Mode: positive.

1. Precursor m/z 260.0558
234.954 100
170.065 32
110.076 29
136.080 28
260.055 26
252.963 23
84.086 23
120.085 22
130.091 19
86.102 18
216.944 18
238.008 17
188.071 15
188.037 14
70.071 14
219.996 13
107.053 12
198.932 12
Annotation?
Likely iron adduct ion: FeC7H19NO4Na+. Observed at 2.6 min.

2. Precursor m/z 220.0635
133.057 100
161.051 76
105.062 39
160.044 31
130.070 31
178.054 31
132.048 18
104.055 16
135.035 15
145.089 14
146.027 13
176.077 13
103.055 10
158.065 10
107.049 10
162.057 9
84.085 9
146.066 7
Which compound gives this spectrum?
Tentative composition C11H10NO4+. This ion alone may not settle the call. Some main peaks are unassigned, so the spectrum may be mixed. Observed at 2.6 min.

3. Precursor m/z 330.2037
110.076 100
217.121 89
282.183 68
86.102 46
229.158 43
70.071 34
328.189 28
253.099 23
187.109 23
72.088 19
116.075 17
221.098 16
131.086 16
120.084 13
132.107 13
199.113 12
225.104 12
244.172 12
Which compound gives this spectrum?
C15H28N3O5+; most likely C15H27N3O5 as [M+H]+. No structure assigned. Observed at 2.6 min.

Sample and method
Instrument: impact
Sample: run type: pooled QC; method: LC-MS C18 positive ESI, maXis Impact
